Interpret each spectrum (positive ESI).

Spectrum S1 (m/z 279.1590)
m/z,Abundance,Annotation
98.9756,41,
103.0390,37,
127.1140,35,
129.1357,29,
134.9008,34,
149.0235,999,C8H5O3+
156.9486,41,
168.7958,28,
195.0861,45,
231.0791,28,
Which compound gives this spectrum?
C16H23O4+; most likely C16H22O4 as [M+H]+. No structure assigned. Class: Benzene and substituted derivatives. Confidence 0.70. It comes off at 2.6 min.
Ranked candidates for C16H22O4 [M+H]+: Octyl hydrogen phthalate, CCCCCCCCOC(=O)c1ccccc1C(=O)O 0.17; Diisobutyl phthalate, CC(C)COC(=O)c1ccccc1C(=O)OCC(C)C 0.05; Dibutyl phthalate, CCCCOC(=O)c1ccccc1C(=O)OCCCC 0.05; something else 0.73

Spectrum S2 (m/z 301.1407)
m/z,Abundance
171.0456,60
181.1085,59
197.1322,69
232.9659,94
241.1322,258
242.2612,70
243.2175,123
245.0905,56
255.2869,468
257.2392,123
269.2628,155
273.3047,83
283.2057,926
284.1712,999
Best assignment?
Tentative composition C16H22NaO4+. A better scan would help confirm this. Some main peaks are unassigned, so the spectrum may be mixed. It comes off at 2.8 min.

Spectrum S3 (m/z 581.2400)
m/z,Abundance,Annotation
251.1177,57,C16H15N2O+
253.0972,459,C15H13N2O2+
295.1074,628,C17H15N2O3+
297.1232,307,C17H17N2O3+
402.1803,99,C24H24N3O3+
463.2130,125,
508.2101,112,
519.2396,47,C32H31N4O3+ (CH2O3 lost)
521.2180,40,C31H29N4O4+ (C2H4O2 lost)
522.2260,371,
527.2294,41,C30H31N4O5+ (C3H2O lost)
537.2489,518,C32H33N4O4+ (CO2 lost)
563.2274,98,C33H31N4O5+ (H2O lost)
581.2385,999,precursor
Annotation?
C33H33N4O6+; most likely C33H32N4O6 as [M+H]+. No structure assigned. Class: Tetrapyrroles and derivatives. Confidence 0.75. It comes off at 2.7 min.

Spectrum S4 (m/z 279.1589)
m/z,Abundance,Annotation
149.0232,999,C8H5O3+
251.0846,15,
262.1833,20,
What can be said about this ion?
C16H23O4+; most likely C16H22O4 as [M+H]+. No structure assigned. Class: Benzene and substituted derivatives. Confidence 0.77. It comes off at 2.4 min.
Ranked candidates for C16H22O4 [M+H]+: Dibutyl phthalate, CCCCOC(=O)c1ccccc1C(=O)OCCCC 0.27; Diisobutyl phthalate, CC(C)COC(=O)c1ccccc1C(=O)OCC(C)C 0.06; Octyl hydrogen phthalate, CCCCCCCCOC(=O)c1ccccc1C(=O)O 0.06; something else 0.61

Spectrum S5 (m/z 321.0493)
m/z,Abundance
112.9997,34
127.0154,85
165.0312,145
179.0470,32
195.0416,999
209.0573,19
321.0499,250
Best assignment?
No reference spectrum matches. Formula candidates: C8H19O9P2+ 0.79; C14H15ClNaO5+ 0.15. If right, neutral C8H18O9P2, [M+H]+. Under C8H19O9P2+: fragment formulas: 195.0416 C6H12O5P+, 165.0312 C5H10O4P+, 127.0154 C2H8O4P+. It comes off at 2.4 min.

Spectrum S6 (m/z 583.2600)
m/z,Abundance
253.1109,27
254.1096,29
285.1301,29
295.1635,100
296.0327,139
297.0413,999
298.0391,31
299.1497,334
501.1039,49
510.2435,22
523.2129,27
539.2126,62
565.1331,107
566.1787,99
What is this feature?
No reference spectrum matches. Formula candidates: C27H43N4O6S2+ 0.09; C24H44N2O12P+ 0.09. It comes off at 2.8 min.

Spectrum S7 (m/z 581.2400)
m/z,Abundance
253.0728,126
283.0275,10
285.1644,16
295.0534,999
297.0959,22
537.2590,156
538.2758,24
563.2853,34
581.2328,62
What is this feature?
Tentative composition C33H33N4O6+. A better scan would help confirm this. Confidence 0.61. It comes off at 2.7 min.

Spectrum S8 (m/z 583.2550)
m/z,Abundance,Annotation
254.1437,12,
285.1812,16,
295.0423,44,
296.0977,62,
297.0943,999,C12H15N3O6+•
298.0839,43,
299.1486,112,C15H23O6+
461.2317,12,
485.4067,14,
501.1546,15,
524.2866,13,
539.3103,40,
565.2940,80,
566.2581,144,
Best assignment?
Tentative composition C33H35N4O6+. A better scan would help confirm this. Confidence 0.55. It comes off at 2.6 min.

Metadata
Instrument: LTQ Velos ETD
Run type: pooled QC
Method: LC-MS/MS lipidomics, positive mode
Data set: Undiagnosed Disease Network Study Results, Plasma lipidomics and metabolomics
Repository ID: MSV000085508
